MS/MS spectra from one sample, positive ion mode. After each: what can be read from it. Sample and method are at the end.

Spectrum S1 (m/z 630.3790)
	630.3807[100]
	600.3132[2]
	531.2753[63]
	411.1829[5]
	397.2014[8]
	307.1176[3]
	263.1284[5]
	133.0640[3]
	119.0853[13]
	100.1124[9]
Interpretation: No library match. Formula candidates: C39H52NO6+ 0.34. Fragments with one fitting formula: 119.0853 C9H11+, 100.1124 C6H14N+. It comes off at 157 s.

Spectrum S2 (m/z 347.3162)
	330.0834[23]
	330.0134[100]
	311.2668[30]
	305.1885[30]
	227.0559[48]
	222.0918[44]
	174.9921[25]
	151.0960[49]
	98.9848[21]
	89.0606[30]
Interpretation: Best ion formula, uncertain: C20H43O4+. A better scan would help confirm this. It comes off at 159 s.

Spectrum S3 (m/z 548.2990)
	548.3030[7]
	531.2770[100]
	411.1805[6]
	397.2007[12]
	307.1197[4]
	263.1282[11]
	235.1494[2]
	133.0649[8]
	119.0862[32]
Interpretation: C33H42NO6+; most likely C33H38O6 as [M+NH4]+. No structure assigned. It comes off at 159 s.

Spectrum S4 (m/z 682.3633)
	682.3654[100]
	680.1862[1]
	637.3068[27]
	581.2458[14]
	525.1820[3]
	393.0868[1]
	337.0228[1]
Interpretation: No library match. Formula candidates: C31H56NO15+ 0.31. Precursor loses C2H7N to 637.3068. It comes off at 159 s.

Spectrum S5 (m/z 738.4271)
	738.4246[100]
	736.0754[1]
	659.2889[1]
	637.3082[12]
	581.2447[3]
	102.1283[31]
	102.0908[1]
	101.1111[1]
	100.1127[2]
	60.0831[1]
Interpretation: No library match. Formula candidates: C35H64NO15+ 0.70. Fragments with one fitting formula: 102.1283 C6H16N+, 100.1127 C6H14N+. It comes off at 160 s.

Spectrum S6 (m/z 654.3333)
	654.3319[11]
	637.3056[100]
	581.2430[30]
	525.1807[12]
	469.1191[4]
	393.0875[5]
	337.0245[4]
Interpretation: [M+NH4]+ of C33H50O8P2; best candidate, uncertain: CC(C)(C)c1ccc(OP2(=O)OCC3(CO2)COP(=O)(Oc2ccc(C(C)(C)C)cc2C(C)(C)C)OC3)c(C(C)(C)C)c1. It comes off at 161 s.
Candidates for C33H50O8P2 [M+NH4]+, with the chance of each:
- 0.63 CC(C)(C)c1ccc(OP2(=O)OCC3(CO2)COP(=O)(Oc2ccc(C(C)(C)C)cc2C(C)(C)C)OC3)c(C(C)(C)C)c1
- 0.37 something else

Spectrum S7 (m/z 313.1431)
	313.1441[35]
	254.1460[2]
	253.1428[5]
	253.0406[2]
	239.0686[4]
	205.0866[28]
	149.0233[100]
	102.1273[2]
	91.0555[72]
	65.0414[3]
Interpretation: Best ion formula, uncertain: C19H21O4+. Another ion of the same compound would help confirm this. It comes off at 171 s.

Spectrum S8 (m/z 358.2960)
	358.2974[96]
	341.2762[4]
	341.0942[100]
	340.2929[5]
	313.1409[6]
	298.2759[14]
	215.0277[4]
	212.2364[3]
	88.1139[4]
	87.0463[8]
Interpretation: Best ion formula, uncertain: C20H40NO4+. The call may need more than this one scan. It comes off at 171 s.

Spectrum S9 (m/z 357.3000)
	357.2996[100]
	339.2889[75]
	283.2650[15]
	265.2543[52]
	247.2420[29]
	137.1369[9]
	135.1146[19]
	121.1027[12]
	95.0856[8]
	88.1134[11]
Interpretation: C21H41O4+; most likely C21H40O4 as [M+H]+. No structure assigned. Class: Glycerolipids. A better scan would help confirm this. It comes off at 174 s.

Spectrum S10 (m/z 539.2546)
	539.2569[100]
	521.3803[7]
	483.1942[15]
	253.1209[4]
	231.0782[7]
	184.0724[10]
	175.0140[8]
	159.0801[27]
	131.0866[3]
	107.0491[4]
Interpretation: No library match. No formula scored well. Precursor loses C4H8 to 483.1942. Fragments with one fitting formula: 131.0866 C10H11+. It comes off at 175 s.

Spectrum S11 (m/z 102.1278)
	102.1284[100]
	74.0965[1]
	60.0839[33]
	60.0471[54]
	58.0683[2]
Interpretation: Best ion formula, uncertain: C6H16N+. It comes off at 176 s.

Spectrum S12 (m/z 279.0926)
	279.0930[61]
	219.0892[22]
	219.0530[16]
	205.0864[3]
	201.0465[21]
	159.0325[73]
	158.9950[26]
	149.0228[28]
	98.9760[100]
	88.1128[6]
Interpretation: Reads as metal adduct ion. It comes off at 176 s.

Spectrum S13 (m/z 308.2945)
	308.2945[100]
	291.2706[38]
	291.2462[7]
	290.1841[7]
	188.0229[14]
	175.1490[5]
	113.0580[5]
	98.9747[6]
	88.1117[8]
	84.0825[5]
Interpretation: Best ion formula, uncertain: C20H38NO+. It comes off at 177 s.

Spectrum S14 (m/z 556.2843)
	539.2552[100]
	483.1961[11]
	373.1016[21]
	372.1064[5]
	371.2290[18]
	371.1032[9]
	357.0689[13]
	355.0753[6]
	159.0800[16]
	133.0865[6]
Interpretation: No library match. No formula scored well. Fragments with one fitting formula: 133.0865 C6H13O3+. It comes off at 177 s.

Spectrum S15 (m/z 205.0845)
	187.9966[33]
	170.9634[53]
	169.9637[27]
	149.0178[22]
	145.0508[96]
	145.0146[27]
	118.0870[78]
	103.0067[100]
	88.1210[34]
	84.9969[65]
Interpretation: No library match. No formula scored well. Fragments with one fitting formula: 118.0870 C5H12NO2+. It comes off at 179 s.

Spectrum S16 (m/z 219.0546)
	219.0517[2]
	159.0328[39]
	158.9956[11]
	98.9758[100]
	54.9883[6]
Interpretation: Reads as metal adduct ion. It comes off at 179 s.

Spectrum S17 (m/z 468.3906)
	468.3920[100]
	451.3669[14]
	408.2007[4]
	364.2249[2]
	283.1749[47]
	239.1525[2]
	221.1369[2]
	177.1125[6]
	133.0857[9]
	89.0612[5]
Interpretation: C24H54NO7+; most likely C24H50O7 as [M+NH4]+. No structure assigned. A better scan would help confirm this. It comes off at 180 s.
Candidates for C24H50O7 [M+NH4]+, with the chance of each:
- 0.25 Hexaethylene glycol monododecyl ether, CCCCCCCCCCCCOCCOCCOCCOCCOCCOCCO
- 0.04 CC(C)CC(C)CC(OCCOCCOCCOCCOCCOCCO)C(C)(C)C
- 0.71 something else

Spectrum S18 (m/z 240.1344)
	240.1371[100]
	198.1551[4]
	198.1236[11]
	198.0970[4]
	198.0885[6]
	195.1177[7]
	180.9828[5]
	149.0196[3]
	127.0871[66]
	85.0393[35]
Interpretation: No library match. Formula candidates: C11H18N3O3+ 0.26. Precursor loses C2H2O to 198.1236. Fragments with one fitting formula: 127.0871 C6H11N2O+, 85.0393 C3H5N2O+. It comes off at 181 s.

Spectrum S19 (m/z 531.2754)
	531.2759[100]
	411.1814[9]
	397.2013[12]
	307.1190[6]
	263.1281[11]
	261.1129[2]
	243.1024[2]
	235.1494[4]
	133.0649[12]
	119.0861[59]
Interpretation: Best ion formula, uncertain: C33H39O6+. Another ion of the same compound would help confirm this. It comes off at 182 s.

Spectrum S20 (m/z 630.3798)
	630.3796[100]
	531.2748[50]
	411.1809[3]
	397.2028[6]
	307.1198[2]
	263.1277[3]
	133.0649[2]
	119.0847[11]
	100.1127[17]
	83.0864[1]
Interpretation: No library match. Formula candidates: C39H52NO6+ 0.41. Fragments with one fitting formula: 100.1127 C6H14N+. It comes off at 183 s.

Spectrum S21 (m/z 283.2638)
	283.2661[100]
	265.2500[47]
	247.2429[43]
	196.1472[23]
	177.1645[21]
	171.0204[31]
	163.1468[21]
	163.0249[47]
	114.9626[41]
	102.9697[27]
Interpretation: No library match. No formula scored well. Precursor loses 2 H2O to 247.2429. It comes off at 184 s.

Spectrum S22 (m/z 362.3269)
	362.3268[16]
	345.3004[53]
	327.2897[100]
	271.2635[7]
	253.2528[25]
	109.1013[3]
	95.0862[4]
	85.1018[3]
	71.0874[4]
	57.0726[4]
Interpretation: Likely the lipid MG 17:0 (C20H40O4, [M+NH4]+). It comes off at 184 s.

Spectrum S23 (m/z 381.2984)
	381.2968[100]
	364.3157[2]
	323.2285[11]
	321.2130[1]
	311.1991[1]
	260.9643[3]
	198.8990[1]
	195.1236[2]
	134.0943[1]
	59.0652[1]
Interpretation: The ion is C21H42NaO4+. Another ion of the same compound would help confirm this. It comes off at 184 s.

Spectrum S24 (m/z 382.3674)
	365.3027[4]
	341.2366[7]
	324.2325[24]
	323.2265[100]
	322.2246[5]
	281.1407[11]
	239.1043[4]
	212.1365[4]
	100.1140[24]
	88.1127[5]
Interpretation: Best ion formula, uncertain: C24H48NO2+. A better scan would help confirm this. It comes off at 185 s.

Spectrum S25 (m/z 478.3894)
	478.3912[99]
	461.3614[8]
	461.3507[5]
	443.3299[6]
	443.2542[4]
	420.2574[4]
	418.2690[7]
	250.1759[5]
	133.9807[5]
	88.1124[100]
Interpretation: The ion is C29H52NO4+. Class: Steroids and steroid derivatives. A better scan would help confirm this. It comes off at 185 s.

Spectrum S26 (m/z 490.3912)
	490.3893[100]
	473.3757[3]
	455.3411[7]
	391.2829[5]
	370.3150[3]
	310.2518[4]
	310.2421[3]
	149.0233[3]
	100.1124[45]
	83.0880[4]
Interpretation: Best ion formula, uncertain: C30H52NO4+. A better scan would help confirm this. It comes off at 185 s.
Candidates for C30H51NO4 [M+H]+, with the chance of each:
- 0.06 CC(CCC(=O)NC1CCCCC1)C1CCC2C3C(O)CC4CC(O)CCC4(C)C3CC(O)C12C
- 0.05 CC1CCCN(C(=O)CCC(C)C2CCC3C4C(O)CC5CC(O)CCC5(C)C4CC(O)C23C)C1
- 0.89 something else

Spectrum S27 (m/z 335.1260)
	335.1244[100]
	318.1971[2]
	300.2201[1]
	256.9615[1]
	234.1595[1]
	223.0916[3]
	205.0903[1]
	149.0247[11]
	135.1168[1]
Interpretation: Likely Benzyl butyl phthalate, CCCCOC(=O)c1ccccc1C(=O)OCc1ccccc1 or a close isomer (C19H20O4, [M+Na]+). Class: Benzene and substituted derivatives. Another ion of the same compound would help confirm this. It comes off at 187 s.

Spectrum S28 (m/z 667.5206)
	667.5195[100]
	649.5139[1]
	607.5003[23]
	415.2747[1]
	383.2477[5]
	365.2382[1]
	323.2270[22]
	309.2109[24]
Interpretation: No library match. Formula candidates: C45H67N2O2+ 0.42. Precursor loses C2H4O2 to 607.5003. It comes off at 188 s.

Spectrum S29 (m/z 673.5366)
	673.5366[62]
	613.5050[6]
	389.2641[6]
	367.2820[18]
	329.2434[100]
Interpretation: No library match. Formula candidates: C37H73N2O8+ 0.25. It comes off at 188 s.

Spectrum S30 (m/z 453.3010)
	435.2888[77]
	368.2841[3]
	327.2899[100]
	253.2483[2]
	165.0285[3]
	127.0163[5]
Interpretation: C22H46O7P+; most likely C22H45O7P as [M+H]+. No structure assigned. Class: Glycerophospholipids. It comes off at 189 s.
Candidates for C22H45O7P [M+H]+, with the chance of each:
- 0.15 CCCCCCCCCCCCCCCCC(=O)OCC(O)COP(=O)(OC)OC (in silico)
- 0.85 something else

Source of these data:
Sample origin: Rattus norvegicus
Sample metadata: method: RP LC-QTOF; time: 106 week of age; strain: low responder to training (LRT); sex: Female; material: plasma; treatment: 8 weeks exercise training
Study: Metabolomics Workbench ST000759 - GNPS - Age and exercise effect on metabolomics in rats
